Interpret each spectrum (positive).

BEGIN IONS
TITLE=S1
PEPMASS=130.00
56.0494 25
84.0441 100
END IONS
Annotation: Reads as inorganic or metal-containing ion. This scan alone may not settle the call. Estimated probability 0.78. RT = 1.8 min

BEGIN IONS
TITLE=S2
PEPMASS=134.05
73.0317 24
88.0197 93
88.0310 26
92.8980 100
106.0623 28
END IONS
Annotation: Reads as inorganic or metal-containing ion. This scan alone may not settle the call. Estimated probability 0.78. RT = 1.8 min

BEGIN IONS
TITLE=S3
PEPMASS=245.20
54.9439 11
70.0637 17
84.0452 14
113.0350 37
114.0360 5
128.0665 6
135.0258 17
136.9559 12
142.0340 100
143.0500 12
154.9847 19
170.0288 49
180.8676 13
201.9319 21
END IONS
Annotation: Reads as inorganic or metal-containing ion. This scan alone may not settle the call. Estimated probability 0.78. RT = 1.8 min

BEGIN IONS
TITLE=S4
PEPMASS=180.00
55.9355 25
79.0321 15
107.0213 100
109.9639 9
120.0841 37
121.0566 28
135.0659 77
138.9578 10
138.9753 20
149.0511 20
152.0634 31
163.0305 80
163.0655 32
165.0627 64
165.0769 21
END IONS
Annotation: Reads as inorganic or metal-containing ion. This scan alone may not settle the call. Estimated probability 0.78. RT = 1.8 min

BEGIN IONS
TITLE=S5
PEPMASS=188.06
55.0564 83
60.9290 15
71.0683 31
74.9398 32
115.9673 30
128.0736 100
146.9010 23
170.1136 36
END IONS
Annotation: Reads as inorganic or metal-containing ion. This scan alone may not settle the call. Estimated probability 0.78. RT = 1.8 min

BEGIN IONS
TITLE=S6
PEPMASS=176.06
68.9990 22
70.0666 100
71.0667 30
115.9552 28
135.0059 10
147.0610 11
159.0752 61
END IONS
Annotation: Reads as inorganic or metal-containing ion. This scan alone may not settle the call. Estimated probability 0.78. RT = 1.8 min

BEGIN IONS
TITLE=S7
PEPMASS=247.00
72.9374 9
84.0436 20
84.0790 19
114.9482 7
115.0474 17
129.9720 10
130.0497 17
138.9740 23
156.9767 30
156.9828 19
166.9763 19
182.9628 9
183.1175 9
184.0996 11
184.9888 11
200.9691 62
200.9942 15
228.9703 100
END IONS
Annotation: Reads as inorganic or metal-containing ion. Estimated probability 0.80. RT = 1.8 min

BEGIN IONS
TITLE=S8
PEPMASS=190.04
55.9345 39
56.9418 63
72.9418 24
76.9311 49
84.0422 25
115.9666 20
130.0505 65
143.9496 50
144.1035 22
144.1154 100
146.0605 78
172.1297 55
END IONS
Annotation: Reads as inorganic or metal-containing ion. This scan alone may not settle the call. Estimated probability 0.78. RT = 1.8 min

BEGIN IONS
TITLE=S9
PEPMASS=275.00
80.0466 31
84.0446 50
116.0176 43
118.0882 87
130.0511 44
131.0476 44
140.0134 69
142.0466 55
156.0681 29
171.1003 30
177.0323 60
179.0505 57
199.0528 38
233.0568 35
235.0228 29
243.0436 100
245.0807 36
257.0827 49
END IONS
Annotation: Reads as inorganic or metal-containing ion. This scan alone may not settle the call. Estimated probability 0.78. RT = 1.8 min

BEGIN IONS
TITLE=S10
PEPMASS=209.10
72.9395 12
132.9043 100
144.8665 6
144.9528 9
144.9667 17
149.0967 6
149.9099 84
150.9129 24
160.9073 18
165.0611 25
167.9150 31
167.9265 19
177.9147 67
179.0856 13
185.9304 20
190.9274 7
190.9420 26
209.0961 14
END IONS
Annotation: Reads as inorganic or metal-containing ion. Estimated probability 0.80. RT = 1.8 min

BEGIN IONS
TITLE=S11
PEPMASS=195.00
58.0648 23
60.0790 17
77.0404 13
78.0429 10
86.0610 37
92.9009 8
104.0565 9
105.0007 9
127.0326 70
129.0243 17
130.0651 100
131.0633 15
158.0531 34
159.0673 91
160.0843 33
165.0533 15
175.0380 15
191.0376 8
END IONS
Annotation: Reads as inorganic or metal-containing ion. This scan alone may not settle the call. Estimated probability 0.78. RT = 1.8 min

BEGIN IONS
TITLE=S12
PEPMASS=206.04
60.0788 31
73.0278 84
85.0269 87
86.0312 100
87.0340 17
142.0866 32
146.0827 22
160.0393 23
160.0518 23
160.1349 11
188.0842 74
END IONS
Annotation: Reads as inorganic or metal-containing ion. This scan alone may not settle the call. Estimated probability 0.78. RT = 1.8 min

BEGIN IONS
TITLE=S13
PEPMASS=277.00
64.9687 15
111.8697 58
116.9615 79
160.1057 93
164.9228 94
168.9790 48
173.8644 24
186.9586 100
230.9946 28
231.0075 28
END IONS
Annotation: Reads as inorganic or metal-containing ion. This scan alone may not settle the call. Estimated probability 0.78. RT = 1.8 min

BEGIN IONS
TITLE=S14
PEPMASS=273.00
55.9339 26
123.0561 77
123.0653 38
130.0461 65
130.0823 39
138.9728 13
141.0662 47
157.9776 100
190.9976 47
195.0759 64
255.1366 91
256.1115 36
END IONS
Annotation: Reads as inorganic or metal-containing ion. This scan alone may not settle the call. Estimated probability 0.78. RT = 1.8 min

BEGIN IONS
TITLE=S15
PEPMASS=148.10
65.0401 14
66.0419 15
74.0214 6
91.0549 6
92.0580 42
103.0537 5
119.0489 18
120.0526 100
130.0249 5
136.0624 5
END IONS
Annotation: Reads as inorganic or metal-containing ion. This scan alone may not settle the call. Estimated probability 0.78. RT = 1.8 min

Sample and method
Species: Mus musculus
Mass spectrometer: ABI Sciex 5600 TripleTOF
Material: serum
Genotype: Ahr knockout (Ahr-/-)
Treatment: none (chow diet)
This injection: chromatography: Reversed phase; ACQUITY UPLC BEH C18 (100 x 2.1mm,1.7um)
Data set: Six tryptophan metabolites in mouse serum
